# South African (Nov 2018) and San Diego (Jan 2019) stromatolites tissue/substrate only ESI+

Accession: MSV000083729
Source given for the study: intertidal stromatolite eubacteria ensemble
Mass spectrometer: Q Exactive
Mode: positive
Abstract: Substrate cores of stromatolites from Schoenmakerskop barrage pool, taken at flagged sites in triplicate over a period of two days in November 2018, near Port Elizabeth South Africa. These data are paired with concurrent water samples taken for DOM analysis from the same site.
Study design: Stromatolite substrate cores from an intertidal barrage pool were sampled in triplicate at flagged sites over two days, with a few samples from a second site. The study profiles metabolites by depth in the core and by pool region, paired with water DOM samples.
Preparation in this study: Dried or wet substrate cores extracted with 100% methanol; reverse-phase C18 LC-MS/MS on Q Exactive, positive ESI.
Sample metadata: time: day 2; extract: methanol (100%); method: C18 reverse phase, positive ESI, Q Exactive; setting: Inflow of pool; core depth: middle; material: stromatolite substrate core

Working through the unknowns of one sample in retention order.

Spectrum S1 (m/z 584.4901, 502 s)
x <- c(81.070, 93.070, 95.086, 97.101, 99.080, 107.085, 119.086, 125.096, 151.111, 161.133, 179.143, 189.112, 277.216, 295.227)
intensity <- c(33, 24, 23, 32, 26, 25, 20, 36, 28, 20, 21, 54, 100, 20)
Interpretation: Candidate ion formulas, none certain: C34H66NO6+ (score 0.72, explains 100%). Top candidate: [M+NH4]+ of C34H62O6. If C34H66NO6+: fragment formulas: 295.227 C18H31O3+, 277.216 C18H29O2+, 189.112 C9H17O4+, 179.143 C12H19O+, 161.133 C12H17+, 151.111 C10H15O+, 125.096 C8H13O+, 119.086 C9H11+, 107.085 C8H11+, 99.080 C6H11O+, 97.101 C7H13+, 95.086 C7H11+, 93.070 C7H9+, 81.070 C6H9+.

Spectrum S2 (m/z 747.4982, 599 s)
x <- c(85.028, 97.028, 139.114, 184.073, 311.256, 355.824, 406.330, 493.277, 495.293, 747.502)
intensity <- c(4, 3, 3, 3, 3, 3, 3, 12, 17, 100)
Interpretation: By mass alone: 97.028 C5H5O2+, 85.028 C4H5O2+.

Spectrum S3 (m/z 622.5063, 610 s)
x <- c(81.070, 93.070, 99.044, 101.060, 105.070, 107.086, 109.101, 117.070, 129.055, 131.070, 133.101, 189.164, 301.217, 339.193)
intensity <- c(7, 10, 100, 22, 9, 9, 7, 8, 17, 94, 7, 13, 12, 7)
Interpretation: Candidate ion formulas, none certain: C37H68NO6+ (score 0.46, explains 83%). By mass alone: 133.101 C10H13+, 131.070 C6H11O3+, 129.055 C6H9O3+, 117.070 C9H9+, 109.101 C8H13+, 107.086 C8H11+, 105.070 C8H9+, 101.060 C5H9O2+, 99.044 C5H7O2+, 93.070 C7H9+, 81.070 C6H9+.
